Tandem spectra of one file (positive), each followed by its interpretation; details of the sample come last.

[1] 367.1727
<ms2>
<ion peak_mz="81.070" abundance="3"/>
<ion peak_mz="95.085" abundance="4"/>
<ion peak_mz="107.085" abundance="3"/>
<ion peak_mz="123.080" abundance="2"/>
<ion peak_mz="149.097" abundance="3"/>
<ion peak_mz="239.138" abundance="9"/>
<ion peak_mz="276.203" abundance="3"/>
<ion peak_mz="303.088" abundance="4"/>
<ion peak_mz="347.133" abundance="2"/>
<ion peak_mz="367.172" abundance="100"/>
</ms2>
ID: By mass alone: 149.097 C10H13O+, 107.085 C8H11+, 95.085 C7H11+, 81.070 C6H9+. No confident formula. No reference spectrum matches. RT = 235 s

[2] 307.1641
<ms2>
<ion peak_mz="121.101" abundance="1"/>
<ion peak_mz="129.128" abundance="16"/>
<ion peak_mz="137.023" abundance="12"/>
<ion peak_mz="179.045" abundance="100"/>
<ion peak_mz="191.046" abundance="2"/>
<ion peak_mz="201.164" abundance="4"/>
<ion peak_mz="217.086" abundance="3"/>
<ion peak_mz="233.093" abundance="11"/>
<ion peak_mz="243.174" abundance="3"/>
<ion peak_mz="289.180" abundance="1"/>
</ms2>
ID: Tentative formulas, best first: C16H23N2O4+ (score 0.37, explains 91%). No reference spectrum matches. RT = 236 s

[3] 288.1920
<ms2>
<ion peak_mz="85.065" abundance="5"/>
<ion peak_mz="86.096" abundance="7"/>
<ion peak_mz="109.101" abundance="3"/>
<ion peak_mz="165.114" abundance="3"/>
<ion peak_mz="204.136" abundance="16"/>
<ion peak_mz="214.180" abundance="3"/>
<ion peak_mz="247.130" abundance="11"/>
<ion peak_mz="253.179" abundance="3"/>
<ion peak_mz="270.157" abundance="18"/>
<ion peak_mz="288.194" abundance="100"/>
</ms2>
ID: By mass alone: 109.101 C8H13+, 86.096 C5H12N+, 85.065 C5H9O+. Possible markers: 86.096 (leucine or isoleucine immonium). No confident formula. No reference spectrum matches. RT = 237 s

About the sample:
Organism or sample type: Amycolatopsis
Mass spectrometer: Q-Exactive
Study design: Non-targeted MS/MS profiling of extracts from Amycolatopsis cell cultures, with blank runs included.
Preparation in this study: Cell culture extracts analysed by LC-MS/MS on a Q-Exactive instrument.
Method: Q-Exactive LC-MS/MS
Material: cell culture extract
Project: Amycolatopsis Extracts
MassIVE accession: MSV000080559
